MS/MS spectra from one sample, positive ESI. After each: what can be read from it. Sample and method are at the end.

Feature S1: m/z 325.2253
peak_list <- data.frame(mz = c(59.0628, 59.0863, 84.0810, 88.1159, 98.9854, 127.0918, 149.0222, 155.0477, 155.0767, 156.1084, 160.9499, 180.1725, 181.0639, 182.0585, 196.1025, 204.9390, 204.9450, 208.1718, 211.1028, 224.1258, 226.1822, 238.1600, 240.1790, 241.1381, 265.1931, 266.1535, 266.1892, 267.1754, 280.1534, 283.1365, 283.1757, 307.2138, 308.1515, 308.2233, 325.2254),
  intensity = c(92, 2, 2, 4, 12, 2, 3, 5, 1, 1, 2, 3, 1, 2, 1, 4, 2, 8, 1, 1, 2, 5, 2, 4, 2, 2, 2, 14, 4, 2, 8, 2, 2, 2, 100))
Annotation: Tentative composition C14H34N2O4P+. This ion alone may not settle the call. Retention time: 1.1 min.

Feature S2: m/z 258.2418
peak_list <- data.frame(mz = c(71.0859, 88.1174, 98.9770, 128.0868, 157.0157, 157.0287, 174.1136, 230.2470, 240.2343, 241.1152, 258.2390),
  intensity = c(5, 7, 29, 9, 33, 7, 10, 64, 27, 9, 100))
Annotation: Losses from the precursor: CO to 230.2470. Small ions: 71.0859 C5H11+. Retention time: 1.3 min.

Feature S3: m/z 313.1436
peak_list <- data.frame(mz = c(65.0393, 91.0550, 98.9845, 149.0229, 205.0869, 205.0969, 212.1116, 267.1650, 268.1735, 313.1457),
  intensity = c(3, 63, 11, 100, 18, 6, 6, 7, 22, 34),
  assignment = c(NA, "C7H7+", NA, "C8H5O3+", "C12H13O3+", NA, NA, NA, NA, "C19H21O4+ precursor"))
Annotation: Likely Benzyl butyl phthalate, CCCCOC(=O)c1ccccc1C(=O)OCc1ccccc1 or a close isomer (C19H20O4, [M+H]+). Likely class: Benzene and substituted derivatives. Retention time: 1.0 min.
Chance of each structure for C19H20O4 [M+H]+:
- Benzyl butyl phthalate, CCCCOC(=O)c1ccccc1C(=O)OCc1ccccc1: 0.88
- something else: 0.12

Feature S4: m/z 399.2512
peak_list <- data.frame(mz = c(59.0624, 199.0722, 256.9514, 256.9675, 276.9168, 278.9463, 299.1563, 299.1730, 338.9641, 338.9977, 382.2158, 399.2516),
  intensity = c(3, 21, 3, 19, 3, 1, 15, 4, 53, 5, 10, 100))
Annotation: Tentative composition C18H40O7P+. Retention time: 1.3 min.

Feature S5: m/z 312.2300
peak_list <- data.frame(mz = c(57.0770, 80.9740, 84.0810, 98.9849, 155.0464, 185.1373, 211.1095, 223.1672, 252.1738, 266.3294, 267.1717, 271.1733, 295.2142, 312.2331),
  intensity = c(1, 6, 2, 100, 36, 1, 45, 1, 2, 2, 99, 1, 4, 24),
  assignment = c(NA, "H2O3P+", NA, "H4O4P+", "C4H12O4P+", NA, "C8H20O4P+", NA, NA, NA, "C12H28O4P+ (loss of C2H7N)", NA, NA, "C14H35NO4P+ precursor"))
Annotation: Ion C14H35NO4P+, likely [M+NH4]+ of C14H31O4P; structure open. Likely class: Organic phosphoric acids and derivatives. Retention time: 1.0 min.
Chance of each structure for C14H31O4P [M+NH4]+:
- dibutyl hexyl phosphate, CCCCCCOP(=O)(OCCCC)OCCCC: 0.11
- butyl ethyl octyl phosphate, CCCCCCCCOP(=O)(OCC)OCCCC: 0.04
- something else: 0.85

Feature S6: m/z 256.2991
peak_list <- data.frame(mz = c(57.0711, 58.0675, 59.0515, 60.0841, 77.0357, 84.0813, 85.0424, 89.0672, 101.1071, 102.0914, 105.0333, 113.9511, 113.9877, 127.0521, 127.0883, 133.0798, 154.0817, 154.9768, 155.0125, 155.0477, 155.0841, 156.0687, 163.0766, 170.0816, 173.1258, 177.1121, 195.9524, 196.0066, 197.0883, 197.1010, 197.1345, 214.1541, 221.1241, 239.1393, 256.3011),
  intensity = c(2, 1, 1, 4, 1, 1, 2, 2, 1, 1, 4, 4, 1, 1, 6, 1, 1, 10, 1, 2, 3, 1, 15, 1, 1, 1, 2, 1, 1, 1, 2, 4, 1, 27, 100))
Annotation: Tentative composition C17H38N+. This scan alone may not settle the call. Retention time: 1.1 min.

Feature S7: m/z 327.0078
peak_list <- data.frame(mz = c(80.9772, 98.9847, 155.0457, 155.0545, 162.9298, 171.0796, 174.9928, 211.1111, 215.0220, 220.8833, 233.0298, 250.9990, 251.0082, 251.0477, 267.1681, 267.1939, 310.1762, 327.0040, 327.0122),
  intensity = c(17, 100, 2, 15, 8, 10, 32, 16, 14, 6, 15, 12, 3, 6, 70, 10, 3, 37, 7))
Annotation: Tentative composition C9H19Cl3O4P+. This scan alone may not settle the call. Retention time: 1.0 min.

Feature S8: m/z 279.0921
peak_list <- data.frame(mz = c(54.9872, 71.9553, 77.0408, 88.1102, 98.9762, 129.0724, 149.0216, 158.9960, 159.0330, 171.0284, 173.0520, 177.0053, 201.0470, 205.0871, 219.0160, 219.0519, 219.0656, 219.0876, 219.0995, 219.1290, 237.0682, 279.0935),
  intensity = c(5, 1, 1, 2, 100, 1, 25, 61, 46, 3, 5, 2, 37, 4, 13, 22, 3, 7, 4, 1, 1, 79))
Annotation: The ion is C18H16OP+. Some main peaks are unassigned, so the spectrum may be mixed. Retention time: 1.4 min.

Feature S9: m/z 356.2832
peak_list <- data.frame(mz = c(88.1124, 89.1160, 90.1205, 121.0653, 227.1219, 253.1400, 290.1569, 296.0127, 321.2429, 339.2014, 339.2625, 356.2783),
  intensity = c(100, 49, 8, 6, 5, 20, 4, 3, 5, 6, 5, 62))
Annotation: Small ions: 121.0653 C8H9O+, 88.1124 C5H14N+. Retention time: 1.1 min.

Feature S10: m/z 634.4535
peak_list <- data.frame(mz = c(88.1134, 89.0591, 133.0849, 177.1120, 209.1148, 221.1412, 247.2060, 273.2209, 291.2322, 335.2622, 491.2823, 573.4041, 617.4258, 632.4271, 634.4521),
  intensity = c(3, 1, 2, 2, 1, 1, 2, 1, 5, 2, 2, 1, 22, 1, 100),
  assignment = c(NA, NA, NA, "C8H17O4+", NA, NA, "C17H27O+", "C19H29O+", "C19H31O2+", NA, NA, NA, "C33H61O10+ (loss of NH3)", NA, "C33H64NO10+ precursor"))
Annotation: [M+NH4]+ of C33H60O10; best candidate, uncertain: Nonoxynol-9, CCCCCCCCCc1ccc(OCCOCCOCCOCCOCCOCCOCCOCCOCCO)cc1. Likely class: Phenol ethers. Retention time: 1.3 min.
Chance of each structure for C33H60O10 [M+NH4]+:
- Nonoxynol-9, CCCCCCCCCc1ccc(OCCOCCOCCOCCOCCOCCOCCOCCOCCO)cc1: 0.65
- CCC(C)CCC(CC)c1ccc(OCCOCCOCCOCCOCCOCCOCCOCCOCCO)cc1: 0.07
- CCC(C)CC(C)(CC)c1ccc(OCCOCCOCCOCCOCCOCCOCCOCCOCCO)cc1: 0.06
- CCCCCCC(C)(C)c1ccc(OCCOCCOCCOCCOCCOCCOCCOCCOCCO)cc1: 0.04
- something else: 0.18

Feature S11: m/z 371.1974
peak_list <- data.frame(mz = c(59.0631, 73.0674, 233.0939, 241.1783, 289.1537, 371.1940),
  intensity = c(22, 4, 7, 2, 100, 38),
  assignment = c(NA, NA, NA, NA, "C16H21N2O3+ (loss of C5H6O)", "C21H27N2O4+ precursor"))
Annotation: Tentative composition C21H27N2O4+. This scan alone may not settle the call. Retention time: 1.0 min.

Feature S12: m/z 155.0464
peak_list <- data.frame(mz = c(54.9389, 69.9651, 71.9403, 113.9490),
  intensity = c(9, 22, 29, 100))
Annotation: Likely inorganic or metal-containing ion. Retention time: 1.0 min.

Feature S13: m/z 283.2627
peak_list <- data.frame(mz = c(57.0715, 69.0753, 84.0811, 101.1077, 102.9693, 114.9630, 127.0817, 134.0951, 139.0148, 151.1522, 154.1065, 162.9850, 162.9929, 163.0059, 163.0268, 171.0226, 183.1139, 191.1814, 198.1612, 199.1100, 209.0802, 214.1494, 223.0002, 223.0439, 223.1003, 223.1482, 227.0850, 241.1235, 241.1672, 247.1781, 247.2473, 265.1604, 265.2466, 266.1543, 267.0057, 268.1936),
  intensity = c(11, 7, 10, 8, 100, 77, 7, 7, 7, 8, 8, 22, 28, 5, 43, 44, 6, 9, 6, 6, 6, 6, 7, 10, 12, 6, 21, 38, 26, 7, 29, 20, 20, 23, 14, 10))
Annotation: The ion is C18H35O2+. This scan alone may not settle the call. Some main peaks are unassigned, so the spectrum may be mixed. Retention time: 1.0 min.

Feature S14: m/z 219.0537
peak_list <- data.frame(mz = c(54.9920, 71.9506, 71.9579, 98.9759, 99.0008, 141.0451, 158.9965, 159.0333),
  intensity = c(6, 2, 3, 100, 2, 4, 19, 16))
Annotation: Likely metal adduct ion. Retention time: 1.4 min.

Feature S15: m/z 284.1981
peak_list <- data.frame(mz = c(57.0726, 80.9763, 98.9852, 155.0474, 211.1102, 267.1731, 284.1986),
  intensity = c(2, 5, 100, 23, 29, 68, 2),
  assignment = c(NA, NA, NA, "C4H12O4P+", "C8H20O4P+ (loss of C4H11N)", "C12H28O4P+ (loss of NH3)", "C12H31NO4P+ precursor"))
Annotation: The ion is C12H31NO4P+. Likely class: Organic phosphoric acids and derivatives. Retention time: 1.1 min.

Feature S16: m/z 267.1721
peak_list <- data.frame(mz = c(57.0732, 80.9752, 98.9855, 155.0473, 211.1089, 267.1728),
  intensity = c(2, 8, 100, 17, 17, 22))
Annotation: The ion is C12H28O4P+. May be an in-source fragment. Retention time: 1.0 min.

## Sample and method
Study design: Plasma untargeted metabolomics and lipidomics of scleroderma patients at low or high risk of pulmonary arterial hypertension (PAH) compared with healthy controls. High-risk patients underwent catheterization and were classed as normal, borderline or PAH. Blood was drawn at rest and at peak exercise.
Run type: standard
Method: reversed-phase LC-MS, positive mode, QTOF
Material: lipid standards
Study: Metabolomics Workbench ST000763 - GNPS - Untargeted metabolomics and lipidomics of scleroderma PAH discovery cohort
